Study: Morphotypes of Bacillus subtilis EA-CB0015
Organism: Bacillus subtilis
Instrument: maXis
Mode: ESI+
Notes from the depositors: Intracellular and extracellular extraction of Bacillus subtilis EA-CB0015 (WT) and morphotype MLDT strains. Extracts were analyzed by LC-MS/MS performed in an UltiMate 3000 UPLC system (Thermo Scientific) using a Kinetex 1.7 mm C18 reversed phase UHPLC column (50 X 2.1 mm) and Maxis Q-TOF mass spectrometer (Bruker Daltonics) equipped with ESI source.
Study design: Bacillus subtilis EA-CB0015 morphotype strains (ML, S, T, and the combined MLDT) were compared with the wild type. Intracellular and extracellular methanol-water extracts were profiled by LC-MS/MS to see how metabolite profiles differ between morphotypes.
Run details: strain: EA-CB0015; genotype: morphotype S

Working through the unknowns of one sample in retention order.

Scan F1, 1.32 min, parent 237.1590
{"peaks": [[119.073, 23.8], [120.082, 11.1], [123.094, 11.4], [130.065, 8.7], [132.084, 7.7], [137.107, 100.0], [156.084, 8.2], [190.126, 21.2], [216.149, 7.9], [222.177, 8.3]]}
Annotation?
Tentative composition C13H21N2O2+.
Fragment ions: 120.082 = C8H10N+ | 130.065 = C9H8N+ | 137.107 = C8H13N2+

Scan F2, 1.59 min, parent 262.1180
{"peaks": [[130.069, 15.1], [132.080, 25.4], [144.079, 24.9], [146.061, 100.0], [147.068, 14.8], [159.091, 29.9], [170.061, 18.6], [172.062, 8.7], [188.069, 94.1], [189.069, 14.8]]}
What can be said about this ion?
Tentatively Glycyl-tryptophan, NCC(=O)NC(Cc1c[nH]c2ccccc12)C(=O)O or a related isomer (C13H15N3O3, [M+H]+). Likely class: Carboxylic acids and derivatives.
Fragment ions: 132.080 = C9H10N+ | 146.061 = C9H8NO+ | 170.061 = C11H8NO+ (loss of C2H8N2O2)
Possible structures for C13H15N3O3 [M+H]+ (probability): Glycyl-tryptophan, NCC(=O)NC(Cc1c[nH]c2ccccc12)C(=O)O (68%) | not listed (32%)

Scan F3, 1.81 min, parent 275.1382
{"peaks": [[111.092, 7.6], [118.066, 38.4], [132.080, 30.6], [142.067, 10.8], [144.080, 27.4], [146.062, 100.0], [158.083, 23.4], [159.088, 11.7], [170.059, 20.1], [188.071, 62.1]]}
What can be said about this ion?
Tentatively 3-(1H-indol-3-yl)-2-(2-methylpropanamido)propanoic acid, CC(C)C(=O)NC(Cc1c[nH]c2ccccc12)C(=O)O or a related isomer (C15H18N2O3, [M+H]+).
Fragment ions: 111.092 = C6H11N2+ | 118.066 = C8H8N+ | 132.080 = C9H10N+ | 142.067 = C10H8N+ | 144.080 = C10H10N+ | 146.062 = C9H8NO+ | 170.059 = C11H8NO+ | 188.071 = C11H10NO2+ (loss of C4H9NO)

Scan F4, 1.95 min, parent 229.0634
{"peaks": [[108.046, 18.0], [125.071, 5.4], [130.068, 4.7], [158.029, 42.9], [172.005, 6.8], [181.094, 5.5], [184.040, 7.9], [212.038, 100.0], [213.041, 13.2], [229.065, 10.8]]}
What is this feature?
Tentative composition C9H13N2O3S+. This spectrum alone may not be enough to confirm it.
Fragment ions: 108.046 = C6H6NO+ | 125.071 = C6H9N2O+ | 130.068 = C6H12NS+ (loss of C3HNO3) | 212.038 = C9H10NO3S+ (loss of NH3) | 229.065 = precursor

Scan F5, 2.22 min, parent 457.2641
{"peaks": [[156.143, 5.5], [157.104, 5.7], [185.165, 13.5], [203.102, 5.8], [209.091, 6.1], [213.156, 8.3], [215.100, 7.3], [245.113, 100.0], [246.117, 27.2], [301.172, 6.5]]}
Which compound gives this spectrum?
C21H37N4O7+; most likely C21H36N4O7 as [M+H]+. No structure assigned. This scan alone may not settle the call.
Fragment ions: 185.165 = C10H21N2O+ | 203.102 = C8H15N2O4+ | 209.091 = C10H13N2O3+ | 215.100 = C4H15N4O6+ | 245.113 = C10H17N2O5+ | 301.172 = C9H25N4O7+

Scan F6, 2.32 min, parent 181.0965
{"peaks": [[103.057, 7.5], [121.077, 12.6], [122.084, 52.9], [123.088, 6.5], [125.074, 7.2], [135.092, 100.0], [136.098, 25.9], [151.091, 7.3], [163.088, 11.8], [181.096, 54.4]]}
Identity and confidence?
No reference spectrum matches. Candidate ion formulas, none certain: C9H13N2O2+, score 0.88. If right, neutral C9H12N2O2, [M+H]+. Assuming C9H13N2O2+: assigned ions: 163.088 C9H11N2O+, 135.092 C8H11N2+, 121.077 C7H9N2+. Losses from the precursor: CH2O2 to 135.092, C2H4O2 to 121.077.

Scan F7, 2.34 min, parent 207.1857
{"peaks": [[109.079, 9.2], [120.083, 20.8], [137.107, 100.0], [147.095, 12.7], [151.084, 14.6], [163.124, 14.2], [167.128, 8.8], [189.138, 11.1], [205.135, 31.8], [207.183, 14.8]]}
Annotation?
Tentative composition C13H23N2+.
Fragment ions: 120.083 = C8H10N+ (loss of C5H13N) | 137.107 = C8H13N2+ (loss of C5H10) | 163.124 = C10H15N2+ (loss of C3H8)

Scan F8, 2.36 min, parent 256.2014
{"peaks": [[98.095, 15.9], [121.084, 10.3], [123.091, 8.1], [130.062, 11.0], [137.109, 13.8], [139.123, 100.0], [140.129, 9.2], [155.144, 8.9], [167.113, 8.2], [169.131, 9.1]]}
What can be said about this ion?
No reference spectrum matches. Candidate ion formulas, none certain: C13H26N3O2+, score 0.11. Fragments with one fitting formula: 137.109 C8H13N2+, 98.095 C6H12N+.

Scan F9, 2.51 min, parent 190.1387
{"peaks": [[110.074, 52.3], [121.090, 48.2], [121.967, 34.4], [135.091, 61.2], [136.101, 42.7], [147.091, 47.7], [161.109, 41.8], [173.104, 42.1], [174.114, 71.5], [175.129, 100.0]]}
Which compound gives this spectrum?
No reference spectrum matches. No formula scored well.

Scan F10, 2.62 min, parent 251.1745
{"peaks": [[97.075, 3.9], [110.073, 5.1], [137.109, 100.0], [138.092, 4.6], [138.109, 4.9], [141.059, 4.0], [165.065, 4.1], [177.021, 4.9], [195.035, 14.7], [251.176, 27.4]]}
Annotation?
C14H23N2O2+; most likely C14H22N2O2 as [M+H]+. No structure assigned. This scan alone may not settle the call.
Fragment ions: 137.109 = C8H13N2+ | 138.092 = C8H12NO+ | 165.065 = C8H9N2O2+ (loss of C6H14) | 251.176 = precursor

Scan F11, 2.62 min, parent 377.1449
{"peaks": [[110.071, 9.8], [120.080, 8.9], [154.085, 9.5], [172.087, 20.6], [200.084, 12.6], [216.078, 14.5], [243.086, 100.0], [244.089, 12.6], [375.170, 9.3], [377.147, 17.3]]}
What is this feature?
Likely Riboflavin, Cc1cc2nc3c(=O)[nH]c(=O)nc-3n(CC(O)C(O)C(O)CO)c2cc1C (C17H20N4O6, [M+H]+). Likely class: Pteridines and derivatives.
Fragment ions: 110.071 = C5H8N3+ | 120.080 = C8H10N+ | 172.087 = C10H10N3+ | 216.078 = C11H10N3O2+ | 377.147 = precursor
Possible structures for C17H20N4O6 [M+H]+ (probability): Riboflavin, Cc1cc2nc3c(=O)[nH]c(=O)nc-3n(CC(O)C(O)C(O)CO)c2cc1C (70%) | Cc1cc2nc(-c3nnco3)c(=O)n(CC(O)C(O)C(O)CO)c2cc1C (8%) | Cc1cc2nc3[nH]c(=O)n(CC(O)C(O)C(O)CO)c(=O)c3nc2cc1C (5%) | not listed (17%)

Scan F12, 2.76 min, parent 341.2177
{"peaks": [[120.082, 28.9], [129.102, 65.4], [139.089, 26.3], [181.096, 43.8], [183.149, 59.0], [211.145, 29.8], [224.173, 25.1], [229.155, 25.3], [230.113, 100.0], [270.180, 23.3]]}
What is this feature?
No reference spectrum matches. Candidate ion formulas, none certain: C16H29N4O4+, score 0.16.

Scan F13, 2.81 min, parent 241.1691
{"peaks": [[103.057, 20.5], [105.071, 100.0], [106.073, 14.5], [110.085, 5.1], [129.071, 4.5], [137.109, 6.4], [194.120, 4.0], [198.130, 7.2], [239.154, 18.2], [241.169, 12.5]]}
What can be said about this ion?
C16H21N2+; most likely C16H20N2 as [M+H]+. No structure assigned.
Fragment ions: 105.071 = C8H9+ | 129.071 = C10H9+ | 137.109 = C8H13N2+ | 198.130 = C14H16N+ (loss of C2H5N) | 241.169 = precursor
Possible structures for C16H20N2 [M+H]+ (probability): 1,2-bis(2-phenylethyl)hydrazine, c1ccc(CCNNCCc2ccccc2)cc1 (10%) | not listed (90%)

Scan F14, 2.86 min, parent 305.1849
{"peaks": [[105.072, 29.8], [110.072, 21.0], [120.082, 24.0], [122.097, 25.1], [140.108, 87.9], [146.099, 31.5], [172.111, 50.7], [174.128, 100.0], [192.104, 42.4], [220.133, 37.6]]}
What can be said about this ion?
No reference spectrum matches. Candidate ion formulas, none certain: C17H25N2O3+, score 0.40. Fragments with one fitting formula: 122.097 C8H12N+, 120.082 C8H10N+. Often a marker: 120.082 (phenylalanine immonium); isomers are possible.

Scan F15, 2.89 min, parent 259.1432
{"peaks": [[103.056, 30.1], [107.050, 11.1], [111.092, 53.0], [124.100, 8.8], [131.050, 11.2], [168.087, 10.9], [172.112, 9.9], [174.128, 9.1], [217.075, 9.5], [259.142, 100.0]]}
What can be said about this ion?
C15H19N2O2+; most likely C15H18N2O2 as [M+H]+. No structure assigned. This scan alone may not settle the call.
Fragment ions: 103.056 = C8H7+ | 107.050 = C7H7O+ | 111.092 = C6H11N2+ | 131.050 = C9H7O+ | 172.112 = C12H14N+ (loss of C3H5NO2) | 174.128 = C12H16N+ (loss of C3H3NO2) | 259.142 = precursor

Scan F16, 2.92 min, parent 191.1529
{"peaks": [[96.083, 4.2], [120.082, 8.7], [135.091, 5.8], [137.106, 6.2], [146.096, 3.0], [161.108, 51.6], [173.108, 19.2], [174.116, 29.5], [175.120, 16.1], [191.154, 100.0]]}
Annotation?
Ion formula C12H19N2+; adduct and structure open.

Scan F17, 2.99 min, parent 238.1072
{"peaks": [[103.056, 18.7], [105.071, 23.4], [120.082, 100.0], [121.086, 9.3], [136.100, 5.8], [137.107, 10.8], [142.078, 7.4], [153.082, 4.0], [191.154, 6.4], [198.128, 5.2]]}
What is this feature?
C12H16NO4+; most likely C12H15NO4 as [M+H]+. No structure assigned. Likely class: Carboxylic acids and derivatives.
Fragment ions: 103.056 = C8H7+ | 105.071 = C8H9+ | 120.082 = C8H10N+

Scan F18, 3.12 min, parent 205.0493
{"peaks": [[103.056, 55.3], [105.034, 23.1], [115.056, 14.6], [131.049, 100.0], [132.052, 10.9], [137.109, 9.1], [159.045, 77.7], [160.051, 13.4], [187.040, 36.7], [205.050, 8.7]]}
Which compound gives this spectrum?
C11H9O4+; most likely C11H8O4 as [M+H]+. No structure assigned. This scan alone may not settle the call.
Fragment ions: 105.034 = C7H5O+ | 115.056 = C9H7+ (loss of C2H2O4) | 131.049 = C9H7O+ (loss of C2H2O3) | 159.045 = C10H7O2+ (loss of CH2O2) | 187.040 = C11H7O3+ (loss of H2O) | 205.050 = precursor

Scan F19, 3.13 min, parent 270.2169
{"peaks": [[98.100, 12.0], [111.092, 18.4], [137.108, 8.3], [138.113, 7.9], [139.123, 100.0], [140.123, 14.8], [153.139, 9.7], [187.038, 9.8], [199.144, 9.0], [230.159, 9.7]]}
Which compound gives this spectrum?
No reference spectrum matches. Candidate ion formulas, none certain: C14H28N3O2+, score 0.17. Fragments with one fitting formula: 153.139 C9H17N2+, 139.123 C8H15N2+, 137.108 C8H13N2+.

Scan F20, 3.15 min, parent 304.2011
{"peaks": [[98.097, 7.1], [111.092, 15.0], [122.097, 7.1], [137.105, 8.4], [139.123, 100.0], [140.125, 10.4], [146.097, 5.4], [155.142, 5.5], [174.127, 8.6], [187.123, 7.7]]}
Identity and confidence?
C17H26N3O2+; most likely C17H25N3O2 as [M+H]+. No structure assigned.
Fragment ions: 98.097 = C6H12N+ | 111.092 = C6H11N2+ | 122.097 = C8H12N+ | 139.123 = C8H15N2+ | 146.097 = C10H12N+ | 174.127 = C12H16N+ | 187.123 = C12H15N2+

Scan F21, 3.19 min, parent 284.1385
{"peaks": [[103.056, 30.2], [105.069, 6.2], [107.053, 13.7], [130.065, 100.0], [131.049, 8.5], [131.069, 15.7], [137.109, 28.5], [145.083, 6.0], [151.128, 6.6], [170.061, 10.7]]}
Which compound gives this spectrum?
Likely cyclo(L-Trp-L-Pro), O=C1NC(Cc2c[nH]c3ccccc23)C(=O)N2CCCC12 or a close isomer (C16H17N3O2, [M+H]+).
Fragment ions: 103.056 = C8H7+ | 105.069 = C8H9+ | 130.065 = C9H8N+ | 131.049 = C9H7O+ | 137.109 = C8H13N2+ | 170.061 = C11H8NO+
Possible structures for C16H17N3O2 [M+H]+ (probability): cyclo(L-Trp-L-Pro), O=C1NC(Cc2c[nH]c3ccccc23)C(=O)N2CCCC12 (76%) | not listed (24%)

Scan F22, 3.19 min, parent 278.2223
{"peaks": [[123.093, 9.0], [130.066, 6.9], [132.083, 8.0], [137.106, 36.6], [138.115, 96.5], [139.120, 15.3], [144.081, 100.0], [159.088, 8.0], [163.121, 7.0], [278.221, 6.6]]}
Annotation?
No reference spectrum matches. Candidate ion formulas, none certain: C16H28N3O+, score 0.30. Fragments with one fitting formula: 123.093 C7H11N2+.

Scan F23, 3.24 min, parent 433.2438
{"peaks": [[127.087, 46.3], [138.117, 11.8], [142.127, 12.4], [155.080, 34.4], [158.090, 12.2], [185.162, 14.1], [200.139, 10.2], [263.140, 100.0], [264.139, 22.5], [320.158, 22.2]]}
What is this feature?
Tentative composition C22H33N4O5+.
Fragment ions: 127.087 = C6H11N2O+ | 200.139 = C9H18N3O2+ | 263.140 = C14H19N2O3+
Possible structures for C22H32N4O5 [M+H]+ (probability): CC(N)C(=O)NC(C(=O)N1CCCC1C(=O)NC(Cc1ccccc1)C(=O)O)C(C)C (20%) | CCC(C)C(N)C(=O)NCC(=O)N1CCCC1C(=O)NC(Cc1ccccc1)C(=O)O (in silico) (3%) | CC(C)CC(N)C(=O)NCC(=O)N1CCCC1C(=O)NC(Cc1ccccc1)C(=O)O (in silico) (3%) | not listed (74%)

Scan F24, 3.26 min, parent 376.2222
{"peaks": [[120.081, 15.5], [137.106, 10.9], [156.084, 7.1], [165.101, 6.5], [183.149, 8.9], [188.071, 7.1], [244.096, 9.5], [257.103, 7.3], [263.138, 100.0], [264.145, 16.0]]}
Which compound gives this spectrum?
Tentative composition C20H30N3O4+.
Fragment ions: 120.081 = C8H10N+ | 137.106 = C8H13N2+ | 165.101 = C9H13N2O+ | 183.149 = C10H19N2O+ | 188.071 = C11H10NO2+ | 244.096 = C14H14NO3+ | 263.138 = C14H19N2O3+
Possible structures for C20H29N3O4 [M+H]+ (probability): Ile-Pro-Phe, CCC(C)C(N)C(=O)N1CCCC1C(=O)NC(Cc1ccccc1)C(=O)O (29%) | Leu-Pro-Phe, CC(C)CC(N)C(=O)N1CCCC1C(=O)NC(Cc1ccccc1)C(=O)O (16%) | not listed (55%)

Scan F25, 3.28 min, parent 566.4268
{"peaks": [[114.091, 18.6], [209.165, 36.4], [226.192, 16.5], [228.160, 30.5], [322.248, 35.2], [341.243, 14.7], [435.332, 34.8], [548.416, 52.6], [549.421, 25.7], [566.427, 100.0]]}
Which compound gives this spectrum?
Tentatively O=C1CCCCCNC(=O)CCCCCNC(=O)CCCCCNC(=O)CCCCCNC(=O)CCCCCN1 (C30H55N5O5, [M+H]+).
Fragment ions: 114.091 = C6H12NO+ | 209.165 = C12H21N2O+ | 226.192 = C12H24N3O+ | 228.160 = C12H22NO3+ | 341.243 = C18H33N2O4+ | 435.332 = C24H43N4O3+ | 548.416 = C30H54N5O4+ (loss of H2O) | 566.427 = precursor
Possible structures for C30H55N5O5 [M+H]+ (probability): O=C1CCCCCNC(=O)CCCCCNC(=O)CCCCCNC(=O)CCCCCNC(=O)CCCCCN1 (56%) | not listed (44%)

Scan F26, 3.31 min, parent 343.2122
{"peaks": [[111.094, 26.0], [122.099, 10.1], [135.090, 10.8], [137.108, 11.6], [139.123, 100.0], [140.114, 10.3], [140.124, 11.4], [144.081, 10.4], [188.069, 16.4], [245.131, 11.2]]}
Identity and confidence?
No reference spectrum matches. No formula scored well. Fragments with one fitting formula: 144.081 C10H10N+, 139.123 C8H15N2+, 137.108 C8H13N2+.

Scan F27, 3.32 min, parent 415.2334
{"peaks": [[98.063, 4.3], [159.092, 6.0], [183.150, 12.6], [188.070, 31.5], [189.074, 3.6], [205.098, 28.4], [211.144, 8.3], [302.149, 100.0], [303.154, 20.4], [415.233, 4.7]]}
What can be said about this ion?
Tentatively CCC(C)C(N)C(=O)N1CCCC1C(=O)NC(Cc1c[nH]c2ccccc12)C(=O)O or a related isomer (C22H30N4O4, [M+H]+). Likely class: Carboxylic acids and derivatives.
Fragment ions: 159.092 = C10H11N2+ | 183.150 = C10H19N2O+ | 205.098 = C11H13N2O2+ | 211.144 = C11H19N2O2+ | 302.149 = C16H20N3O3+ | 415.233 = precursor
Possible structures for C22H30N4O4 [M+H]+ (probability): CCC(C)C(N)C(=O)N1CCCC1C(=O)NC(Cc1c[nH]c2ccccc12)C(=O)O (24%) | CC(C)CC(N)C(=O)N1CCCC1C(=O)NC(Cc1c[nH]c2ccccc12)C(=O)O (16%) | not listed (60%)

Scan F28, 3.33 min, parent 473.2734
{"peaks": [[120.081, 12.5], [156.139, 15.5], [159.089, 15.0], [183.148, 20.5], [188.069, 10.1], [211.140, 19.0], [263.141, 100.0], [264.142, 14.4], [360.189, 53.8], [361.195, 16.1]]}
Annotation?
C25H37N4O5+; most likely C25H36N4O5 as [M+H]+. No structure assigned. Likely class: Polypeptides. This scan alone may not settle the call.
Fragment ions: 120.081 = C8H10N+ | 156.139 = C9H18NO+ | 183.148 = C10H19N2O+ | 211.140 = C6H19N4O4+ | 263.141 = C14H19N2O3+
Possible structures for C25H36N4O5 [M+H]+ (probability): CCC(C)C(N)C(=O)N1CCCC1C(=O)N1CCCC1C(=O)NC(Cc1ccccc1)C(=O)O (in silico) (6%) | CC(C)CC(N)C(=O)N1CCCC1C(=O)N1CCCC1C(=O)NC(Cc1ccccc1)C(=O)O (in silico) (5%) | not listed (89%)

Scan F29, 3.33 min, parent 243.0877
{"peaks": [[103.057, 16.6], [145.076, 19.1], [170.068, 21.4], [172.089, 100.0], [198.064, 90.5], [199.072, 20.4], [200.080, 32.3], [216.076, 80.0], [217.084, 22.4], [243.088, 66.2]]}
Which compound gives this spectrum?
Likely lumichrome, Cc1cc2nc3[nH]c(=O)[nH]c(=O)c3nc2cc1C (C12H10N4O2, [M+H]+). Likely class: Pteridines and derivatives.
Fragment ions: 145.076 = C9H9N2+ (loss of C3H2N2O2) | 172.089 = C10H10N3+ (loss of C2HNO2) | 216.076 = C11H10N3O2+ (loss of HCN) | 243.088 = precursor
Possible structures for C12H10N4O2 [M+H]+ (probability): lumichrome, Cc1cc2nc3[nH]c(=O)[nH]c(=O)c3nc2cc1C (80%) | not listed (20%)

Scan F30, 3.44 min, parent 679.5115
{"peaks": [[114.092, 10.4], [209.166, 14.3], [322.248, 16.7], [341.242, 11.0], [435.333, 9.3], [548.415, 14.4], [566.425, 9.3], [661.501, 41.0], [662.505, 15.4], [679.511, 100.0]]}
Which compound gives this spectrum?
Tentative composition C36H67N6O6+.
Fragment ions: 114.092 = C6H12NO+ | 209.166 = C12H21N2O+ | 548.415 = C30H54N5O4+ | 566.425 = C30H56N5O5+ | 661.501 = C36H65N6O5+ (loss of H2O) | 679.511 = precursor
